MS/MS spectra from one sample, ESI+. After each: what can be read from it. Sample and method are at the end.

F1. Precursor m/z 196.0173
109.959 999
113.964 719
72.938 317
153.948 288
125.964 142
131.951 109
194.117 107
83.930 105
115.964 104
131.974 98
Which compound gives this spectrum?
Likely inorganic or metal-containing ion. Elutes at 353 s.

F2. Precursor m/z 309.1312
309.130 999 C11H21N2O8+ precursor
90.977 224
67.055 220 C5H7+
95.086 214 C7H11+
81.070 201 C6H9+
57.071 160 C4H9+
71.086 111 C5H11+
55.055 102 C4H7+
109.101 100 C8H13+
213.957 95
Annotation?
Tentative composition C11H21N2O8+. This spectrum alone may not be enough to confirm it. Elutes at 351 s.
Possible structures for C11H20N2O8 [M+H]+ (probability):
0.30 NC(=O)CCC(NCC(=O)C(O)C(O)C(O)CO)C(=O)O
0.70 not listed

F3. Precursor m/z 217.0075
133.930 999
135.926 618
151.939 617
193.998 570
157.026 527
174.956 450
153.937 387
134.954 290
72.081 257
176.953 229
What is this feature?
Likely inorganic or metal-containing ion. A better scan would help confirm this. Elutes at 352 s.

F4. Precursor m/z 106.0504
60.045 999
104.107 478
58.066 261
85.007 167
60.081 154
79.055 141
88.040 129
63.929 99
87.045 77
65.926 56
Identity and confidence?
[M+H]+ of C3H7NO3; best candidate, uncertain: SERINE, NC(CO)C(=O)O. Elutes at 350 s.

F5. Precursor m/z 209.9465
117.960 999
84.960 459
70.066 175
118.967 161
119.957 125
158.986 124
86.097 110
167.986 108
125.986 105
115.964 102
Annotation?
No annotation. Elutes at 352 s.

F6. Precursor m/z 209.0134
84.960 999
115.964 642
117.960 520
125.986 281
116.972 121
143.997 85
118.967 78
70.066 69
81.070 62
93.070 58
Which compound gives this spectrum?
Likely inorganic or metal-containing ion. Elutes at 353 s.

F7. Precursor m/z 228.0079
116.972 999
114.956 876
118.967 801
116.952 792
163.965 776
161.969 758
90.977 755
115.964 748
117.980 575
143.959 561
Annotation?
Likely inorganic or metal-containing ion. Elutes at 354 s.

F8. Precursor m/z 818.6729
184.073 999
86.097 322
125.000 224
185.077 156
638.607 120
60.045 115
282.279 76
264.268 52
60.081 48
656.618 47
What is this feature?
By mass alone: 86.097 C5H12N+, 60.045 C2H6NO+. Elutes at 351 s.

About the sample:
Organism: Mus musculus
Mass spectrometer: Q Exactive Plus
Preparation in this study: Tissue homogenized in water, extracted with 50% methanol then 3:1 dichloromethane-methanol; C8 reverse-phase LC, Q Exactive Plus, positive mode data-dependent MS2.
Intestine segment position: C
Time: 10 days of treatment
Treatment: carnitine
Health: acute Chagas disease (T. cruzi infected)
Material: large intestine tissue
Study: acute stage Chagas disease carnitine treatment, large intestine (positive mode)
